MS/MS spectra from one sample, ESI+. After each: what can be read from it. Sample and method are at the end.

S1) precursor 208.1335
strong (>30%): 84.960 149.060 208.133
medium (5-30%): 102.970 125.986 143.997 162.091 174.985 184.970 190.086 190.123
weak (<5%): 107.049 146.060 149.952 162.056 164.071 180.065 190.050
Composition C12H18NO2+; not identified further. This scan alone may not settle the call. It comes off at 2.3 min.

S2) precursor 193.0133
strong (>30%): 193.013 [C9H5O5+ precursor]
medium (5-30%): 165.018 [C8H5O4+ loss of CO]
weak (<5%): 81.034 87.044 91.054 93.070 105.070 109.028 [C6H5O2+ loss of C3O3] 111.044 133.065 134.068 135.081 137.024 [C7H5O3+ loss of C2O2] 141.979 147.080 151.087 152.016 165.067 169.974 175.087 175.124 176.107
C9H5O5+; most likely C9H4O5 as [M+H]+. No structure assigned. (p = 0.78). It comes off at 2.3 min.

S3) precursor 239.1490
strong (>30%): 89.060 [C4H9O2+ (piece *CCOCCO)] 133.086 [C6H13O3+ (piece *CCOCCOCCO)]
medium (5-30%): 105.034 [C7H5O+] 163.076 221.131
weak (<5%): 151.097 177.112 [C8H17O4+ (piece *CCOCCOCCOCCO)] 203.119 221.094 222.076
Likely pentaethylene glycol, OCCOCCOCCOCCOCCO (C10H22O6, [M+H]+). (p = 0.82). It comes off at 2.4 min.
Candidates for C10H22O6 [M+H]+, with the chance of each: pentaethylene glycol, OCCOCCOCCOCCOCCO, p=0.82; none of these, p=0.18

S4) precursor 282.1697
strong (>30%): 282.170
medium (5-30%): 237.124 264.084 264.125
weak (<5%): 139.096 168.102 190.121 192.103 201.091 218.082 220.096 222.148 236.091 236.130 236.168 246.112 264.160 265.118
Ion formula probably C15H24NO4+. It comes off at 2.4 min.

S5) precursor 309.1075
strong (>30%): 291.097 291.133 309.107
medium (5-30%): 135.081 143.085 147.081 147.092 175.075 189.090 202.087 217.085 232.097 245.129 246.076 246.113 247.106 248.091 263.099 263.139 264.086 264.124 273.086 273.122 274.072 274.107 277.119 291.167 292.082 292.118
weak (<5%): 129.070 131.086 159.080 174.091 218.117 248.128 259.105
Composition C14H17N2O6+; not identified further. This scan alone may not settle the call. It comes off at 2.4 min.

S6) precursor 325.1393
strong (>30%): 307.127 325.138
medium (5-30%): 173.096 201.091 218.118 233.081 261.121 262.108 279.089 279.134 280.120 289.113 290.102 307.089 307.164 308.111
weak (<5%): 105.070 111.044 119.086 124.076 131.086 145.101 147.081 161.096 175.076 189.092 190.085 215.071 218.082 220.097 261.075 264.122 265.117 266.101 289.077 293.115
Composition C15H21N2O6+; not identified further. This scan alone may not settle the call. It comes off at 2.4 min.

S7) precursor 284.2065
strong (>30%): 89.060 [C4H9O2+] 133.086 [C6H13O3+] 239.149 [C10H23O6+ loss of C2H7N]
medium (5-30%): 177.112
weak (<5%): 103.039 [C4H7O3+] 151.096 195.124 221.102 266.102
[M+NH4]+ of C12H26O6; best candidate, uncertain: 3,6,9,12,15-Pentaoxaheptadecan-1-ol, CCOCCOCCOCCOCCOCCO. Class: Organooxygen compounds. (p = 0.54). It comes off at 2.5 min.
Candidates for C12H26O6 [M+NH4]+, with the chance of each: 3,6,9,12,15-Pentaoxaheptadecan-1-ol, CCOCCOCCOCCOCCOCCO, p=0.54; none of these, p=0.46

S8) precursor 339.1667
strong (>30%): 226.083 [C9H12N3O4+] 339.166 [C15H23N4O5+ precursor]
medium (5-30%): 209.056 [C9H9N2O4+] 249.171 [C13H21N4O+ loss of C2H2O4] 267.181 [C13H23N4O2+ loss of C2O3] 277.166 [C14H21N4O2+ loss of CH2O3] 321.106 321.151
weak (<5%): 137.071 [C7H9N2O+] 153.066 [C7H9N2O2+] 154.098 [C7H12N3O+] 159.081 182.093 185.097 [C13H13O+] 187.076 [C12H11O2+] 197.056 [C8H9N2O4+] 205.086 215.107 229.087 236.067 247.097 250.155 [C13H20N3O2+ loss of C2H3NO3] 257.082 275.095 276.087 277.118 293.109 293.158 295.175 303.092 303.128 304.118 322.090 322.131
Ion formula probably C15H23N4O5+. This scan alone may not settle the call. (p = 0.79). It comes off at 2.5 min.

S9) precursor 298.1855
strong (>30%): 103.039 [C4H7O3+] 133.086 [C6H13O3+] 136.062 207.123 [C9H19O5+ loss of C3H9NO2] 235.117 253.129 [C10H21O7+ loss of C2H7N] 280.083 280.119 280.190
medium (5-30%): 87.044 [C4H7O2+] 89.060 [C4H9O2+] 121.086 [C5H13O3+] 126.055 131.071 [C6H11O3+] 145.102 [C11H13+] 147.066 [C6H11O4+] 148.076 150.091 [C9H12NO+] 162.092 [C10H12NO+] 168.103 [C9H14NO2+] 186.112 [C9H16NO3+] 192.153 206.082 206.117 208.096 218.081 220.098 234.078 234.112 236.094 252.087 252.125 262.073 262.106 280.157 281.111
C12H28NO7+; most likely C12H24O7 as [M+NH4]+. No structure assigned. (p = 0.78). It comes off at 2.5 min.
Candidates for C12H24O7 [M+NH4]+, with the chance of each: CCOC(=O)COCCOCCOCCOCCO, p=0.26; none of these, p=0.74

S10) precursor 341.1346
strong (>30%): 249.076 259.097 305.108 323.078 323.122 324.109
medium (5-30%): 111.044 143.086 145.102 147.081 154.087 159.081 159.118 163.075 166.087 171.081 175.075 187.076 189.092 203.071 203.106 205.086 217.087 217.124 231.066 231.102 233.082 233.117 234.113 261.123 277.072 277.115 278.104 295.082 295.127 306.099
Mass differences fit NH3 to 324.109. Low-mass fragments fit 154.087 C8H12NO2+, 145.102 C11H13+, 143.086 C11H11+. It comes off at 2.6 min.

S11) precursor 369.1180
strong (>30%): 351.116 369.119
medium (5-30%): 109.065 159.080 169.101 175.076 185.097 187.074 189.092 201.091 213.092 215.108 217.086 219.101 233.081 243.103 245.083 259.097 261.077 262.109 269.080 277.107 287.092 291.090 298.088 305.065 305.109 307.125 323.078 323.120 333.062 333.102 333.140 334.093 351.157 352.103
Ion formula probably C17H21O9+. This scan alone may not settle the call. It comes off at 2.6 min.

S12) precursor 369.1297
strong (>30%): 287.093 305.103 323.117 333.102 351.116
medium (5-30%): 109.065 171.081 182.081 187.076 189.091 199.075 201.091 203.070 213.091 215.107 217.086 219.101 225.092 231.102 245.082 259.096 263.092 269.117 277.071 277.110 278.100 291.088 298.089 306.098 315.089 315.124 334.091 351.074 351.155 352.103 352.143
Mass differences fit NH3 to 352.103. Low-mass fragments fit 109.065 C7H9O+. It comes off at 2.6 min.

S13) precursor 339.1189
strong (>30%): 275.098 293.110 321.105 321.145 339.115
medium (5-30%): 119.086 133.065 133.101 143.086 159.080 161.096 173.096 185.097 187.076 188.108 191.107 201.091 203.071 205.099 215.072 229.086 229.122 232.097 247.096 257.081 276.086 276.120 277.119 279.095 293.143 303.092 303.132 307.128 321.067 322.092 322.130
Mass differences fit NH3 to 322.092. Low-mass fragments fit 143.086 C11H11+, 133.101 C10H13+, 119.086 C9H11+. It comes off at 2.6 min.

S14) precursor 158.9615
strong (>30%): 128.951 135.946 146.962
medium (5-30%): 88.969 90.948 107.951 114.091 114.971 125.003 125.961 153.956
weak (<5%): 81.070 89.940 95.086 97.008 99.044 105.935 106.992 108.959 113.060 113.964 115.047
Likely inorganic or metal-containing ion. (p = 0.80). It comes off at 2.6 min.

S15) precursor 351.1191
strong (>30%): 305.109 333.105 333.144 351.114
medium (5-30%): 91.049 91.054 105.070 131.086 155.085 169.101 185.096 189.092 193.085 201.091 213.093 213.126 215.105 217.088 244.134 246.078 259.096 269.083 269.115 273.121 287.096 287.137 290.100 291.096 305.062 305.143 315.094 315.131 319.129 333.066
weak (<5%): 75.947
Low-mass fragments fit 131.086 C10H11+, 105.070 C8H9+, 91.054 C7H7+. It comes off at 2.6 min.

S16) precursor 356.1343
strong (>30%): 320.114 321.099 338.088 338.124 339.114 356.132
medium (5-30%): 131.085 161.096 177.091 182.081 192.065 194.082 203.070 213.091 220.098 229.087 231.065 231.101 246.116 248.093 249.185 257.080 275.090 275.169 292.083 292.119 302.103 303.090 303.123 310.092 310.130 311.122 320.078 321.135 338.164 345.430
Mass differences fit H2O to 338.124, 2 H2O to 320.114, C2H6O to 310.092, CH2O2 + H2O to 292.119. Low-mass fragments fit 131.085 C10H11+. It comes off at 2.7 min.

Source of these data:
Source given for the study: environmental samples
Acquired on: Q-Exactive
Preparation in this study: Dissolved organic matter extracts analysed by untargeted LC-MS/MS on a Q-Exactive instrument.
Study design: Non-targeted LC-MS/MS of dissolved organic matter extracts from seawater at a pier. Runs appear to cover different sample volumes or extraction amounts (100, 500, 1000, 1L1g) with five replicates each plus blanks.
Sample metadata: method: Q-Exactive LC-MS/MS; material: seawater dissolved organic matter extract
Data set: DOM Scripps Pier - 02162016
